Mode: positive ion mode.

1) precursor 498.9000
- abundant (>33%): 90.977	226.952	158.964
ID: Likely salt cluster ion: C7H3O10F6Na6+. tR 394 s.

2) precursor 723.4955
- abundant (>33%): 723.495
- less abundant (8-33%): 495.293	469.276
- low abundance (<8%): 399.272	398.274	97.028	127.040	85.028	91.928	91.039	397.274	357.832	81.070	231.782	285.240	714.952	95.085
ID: Formula: undetermined. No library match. tR 395 s.

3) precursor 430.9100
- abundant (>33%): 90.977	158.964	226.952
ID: Likely inorganic or metal-containing ion. tR 387 s.

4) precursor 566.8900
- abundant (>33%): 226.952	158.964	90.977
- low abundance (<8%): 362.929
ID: Likely inorganic or metal-containing ion. tR 396 s.

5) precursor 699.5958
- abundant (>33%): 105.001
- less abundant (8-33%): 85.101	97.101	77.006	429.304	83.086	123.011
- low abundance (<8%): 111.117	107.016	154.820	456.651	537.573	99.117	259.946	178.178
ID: Tentative composition C42H83O5S+. tR 397 s.
Ranked candidates for C42H82O5S [M+H]+: octadecyl 3-(3-octadecoxy-3-oxopropyl)sulfinylpropanoate, CCCCCCCCCCCCCCCCCCOC(=O)CCS(=O)CCC(=O)OCCCCCCCCCCCCCCCCCC (23%); CC(C)CCCCCCCCCCCCCCCOC(=O)CC[S+]([O-])CCC(=O)OCCCCCCCCCCCCCCCC(C)C (in silico) (3%); none of these (74%)
Peaks: 77.006 C2H5OS+; 83.086 C6H11+; 85.101 C6H13+; 97.101 C7H13+; 105.001 C3H5O2S+; 123.011 C3H7O3S+; 429.304 C24H45O4S+

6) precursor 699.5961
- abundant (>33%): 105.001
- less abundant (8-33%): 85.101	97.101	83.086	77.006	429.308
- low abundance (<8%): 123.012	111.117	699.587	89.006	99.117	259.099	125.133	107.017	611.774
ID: Tentative composition C42H83O5S+. tR 398 s.
Ranked candidates for C42H82O5S [M+H]+: octadecyl 3-(3-octadecoxy-3-oxopropyl)sulfinylpropanoate, CCCCCCCCCCCCCCCCCCOC(=O)CCS(=O)CCC(=O)OCCCCCCCCCCCCCCCCCC (23%); CC(C)CCCCCCCCCCCCCCCOC(=O)CC[S+]([O-])CCC(=O)OCCCCCCCCCCCCCCCC(C)C (in silico) (3%); none of these (74%)
Peaks: 77.006 C2H5OS+; 83.086 C6H11+; 85.101 C6H13+; 97.101 C7H13+; 105.001 C3H5O2S+; 123.012 C3H7O3S+

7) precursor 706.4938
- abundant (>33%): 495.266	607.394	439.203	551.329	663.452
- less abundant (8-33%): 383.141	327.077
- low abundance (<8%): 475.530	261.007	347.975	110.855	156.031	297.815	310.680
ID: Candidate ion formulas, none certain: C46H64N3O3+ 0.13. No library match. tR 383 s.

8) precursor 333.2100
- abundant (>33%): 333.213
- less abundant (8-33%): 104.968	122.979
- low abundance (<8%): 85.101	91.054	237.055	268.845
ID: Formula: undetermined. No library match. tR 387 s.

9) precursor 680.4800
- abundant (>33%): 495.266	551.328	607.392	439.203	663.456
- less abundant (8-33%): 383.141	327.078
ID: [M+NH4]+ of C42H63O4P, probably Tris(2,4-di-tert-butylphenyl)phosphate, CC(C)(C)c1ccc(OP(=O)(Oc2ccc(C(C)(C)C)cc2C(C)(C)C)Oc2ccc(C(C)(C)C)cc2C(C)(C)C)c(C(C)(C)C)c1. tR 370 s.
Ranked candidates for C42H63O4P [M+NH4]+: Tris(2,4-di-tert-butylphenyl)phosphate, CC(C)(C)c1ccc(OP(=O)(Oc2ccc(C(C)(C)C)cc2C(C)(C)C)Oc2ccc(C(C)(C)C)cc2C(C)(C)C)c(C(C)(C)C)c1 (84%); none of these (16%)
Peaks: 327.078 C18H16O4P+; 383.141 C22H24O4P+; 439.203 C26H32O4P+; 495.266 C30H40O4P+; 551.328 C34H48O4P+; 607.392 C38H56O4P+ (loss of C4H11N); 663.456 C42H64O4P+ (loss of NH3)

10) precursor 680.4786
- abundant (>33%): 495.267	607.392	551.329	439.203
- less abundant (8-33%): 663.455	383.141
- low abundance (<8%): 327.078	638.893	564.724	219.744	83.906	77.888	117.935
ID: [M+NH4]+ of C42H63O4P, probably Tris(2,4-di-tert-butylphenyl)phosphate, CC(C)(C)c1ccc(OP(=O)(Oc2ccc(C(C)(C)C)cc2C(C)(C)C)Oc2ccc(C(C)(C)C)cc2C(C)(C)C)c(C(C)(C)C)c1. Likely class: Organic phosphoric acids and derivatives. tR 384 s.
Ranked candidates for C42H63O4P [M+NH4]+: Tris(2,4-di-tert-butylphenyl)phosphate, CC(C)(C)c1ccc(OP(=O)(Oc2ccc(C(C)(C)C)cc2C(C)(C)C)Oc2ccc(C(C)(C)C)cc2C(C)(C)C)c(C(C)(C)C)c1 (84%); none of these (16%)
Peaks: 327.078 C18H16O4P+; 383.141 C22H24O4P+; 439.203 C26H32O4P+; 495.267 C30H40O4P+; 551.329 C34H48O4P+; 607.392 C38H56O4P+ (loss of C4H11N); 663.455 C42H64O4P+ (loss of NH3)

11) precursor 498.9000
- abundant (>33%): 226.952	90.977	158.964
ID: Likely salt cluster ion: C7H3O10F6Na6+. tR 388 s.

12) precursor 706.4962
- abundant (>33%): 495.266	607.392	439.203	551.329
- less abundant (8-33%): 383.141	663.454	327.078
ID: Candidate ion formulas, none certain: C44H69NO4P+ 0.11. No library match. tR 376 s.

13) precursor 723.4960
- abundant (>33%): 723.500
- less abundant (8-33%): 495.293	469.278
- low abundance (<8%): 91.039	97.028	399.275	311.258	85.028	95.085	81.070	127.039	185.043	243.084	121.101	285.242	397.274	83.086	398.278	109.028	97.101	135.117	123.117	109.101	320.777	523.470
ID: Formula: undetermined. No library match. tR 394 s.

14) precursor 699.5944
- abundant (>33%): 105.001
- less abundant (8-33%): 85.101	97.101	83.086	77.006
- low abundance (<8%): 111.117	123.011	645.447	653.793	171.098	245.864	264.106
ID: Tentative composition C42H83O5S+. tR 377 s.
Ranked candidates for C42H82O5S [M+H]+: octadecyl 3-(3-octadecoxy-3-oxopropyl)sulfinylpropanoate, CCCCCCCCCCCCCCCCCCOC(=O)CCS(=O)CCC(=O)OCCCCCCCCCCCCCCCCCC (23%); CC(C)CCCCCCCCCCCCCCCOC(=O)CC[S+]([O-])CCC(=O)OCCCCCCCCCCCCCCCC(C)C (in silico) (3%); none of these (74%)
Peaks: 77.006 C2H5OS+; 83.086 C6H11+; 85.101 C6H13+; 97.101 C7H13+; 105.001 C3H5O2S+; 111.117 C8H15+; 123.011 C3H7O3S+

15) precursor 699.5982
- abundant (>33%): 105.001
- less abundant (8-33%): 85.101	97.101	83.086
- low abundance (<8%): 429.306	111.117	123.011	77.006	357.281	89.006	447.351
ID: Tentative composition C42H83O5S+. tR 397 s.
Ranked candidates for C42H82O5S [M+H]+: octadecyl 3-(3-octadecoxy-3-oxopropyl)sulfinylpropanoate, CCCCCCCCCCCCCCCCCCOC(=O)CCS(=O)CCC(=O)OCCCCCCCCCCCCCCCCCC (23%); CC(C)CCCCCCCCCCCCCCCOC(=O)CC[S+]([O-])CCC(=O)OCCCCCCCCCCCCCCCC(C)C (in silico) (3%); none of these (74%)
Peaks: 77.006 C2H5OS+; 83.086 C6H11+; 85.101 C6H13+; 97.101 C7H13+; 105.001 C3H5O2S+; 111.117 C8H15+; 123.011 C3H7O3S+; 429.306 C24H45O4S+

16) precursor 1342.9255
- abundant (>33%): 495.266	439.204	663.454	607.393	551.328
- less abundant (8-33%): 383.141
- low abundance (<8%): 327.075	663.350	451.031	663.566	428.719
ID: [2M+NH4]+ of C42H63O4P; best candidate, uncertain: Tris(2,4-di-tert-butylphenyl)phosphate, CC(C)(C)c1ccc(OP(=O)(Oc2ccc(C(C)(C)C)cc2C(C)(C)C)Oc2ccc(C(C)(C)C)cc2C(C)(C)C)c(C(C)(C)C)c1. Another ion of the same compound would help confirm this. tR 378 s.
Peaks: 383.141 C22H24O4P+; 439.204 C26H32O4P+

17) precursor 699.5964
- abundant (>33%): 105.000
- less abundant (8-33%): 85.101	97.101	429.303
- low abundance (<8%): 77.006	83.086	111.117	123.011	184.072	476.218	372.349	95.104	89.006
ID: Tentative composition C42H83O5S+. tR 381 s.
Ranked candidates for C42H82O5S [M+H]+: octadecyl 3-(3-octadecoxy-3-oxopropyl)sulfinylpropanoate, CCCCCCCCCCCCCCCCCCOC(=O)CCS(=O)CCC(=O)OCCCCCCCCCCCCCCCCCC (23%); CC(C)CCCCCCCCCCCCCCCOC(=O)CC[S+]([O-])CCC(=O)OCCCCCCCCCCCCCCCC(C)C (in silico) (3%); none of these (74%)
Peaks: 77.006 C2H5OS+; 83.086 C6H11+; 85.101 C6H13+; 97.101 C7H13+; 105.000 C3H5O2S+; 429.303 C24H45O4S+

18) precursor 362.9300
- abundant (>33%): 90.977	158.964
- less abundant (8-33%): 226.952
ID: Likely salt cluster ion: C2H9O10SNa6+. tR 389 s.

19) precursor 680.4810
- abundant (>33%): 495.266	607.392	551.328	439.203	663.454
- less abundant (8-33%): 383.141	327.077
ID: [M+NH4]+ of C42H63O4P, probably Tris(2,4-di-tert-butylphenyl)phosphate, CC(C)(C)c1ccc(OP(=O)(Oc2ccc(C(C)(C)C)cc2C(C)(C)C)Oc2ccc(C(C)(C)C)cc2C(C)(C)C)c(C(C)(C)C)c1. tR 380 s.
Ranked candidates for C42H63O4P [M+NH4]+: Tris(2,4-di-tert-butylphenyl)phosphate, CC(C)(C)c1ccc(OP(=O)(Oc2ccc(C(C)(C)C)cc2C(C)(C)C)Oc2ccc(C(C)(C)C)cc2C(C)(C)C)c(C(C)(C)C)c1 (84%); none of these (16%)
Peaks: 327.077 C18H16O4P+; 383.141 C22H24O4P+; 439.203 C26H32O4P+; 495.266 C30H40O4P+; 551.328 C34H48O4P+; 607.392 C38H56O4P+ (loss of C4H11N); 663.454 C42H64O4P+ (loss of NH3)

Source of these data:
MS platform: Q-Exactive
Run type: blank
Title: Pseudonitzschia Metabolomes
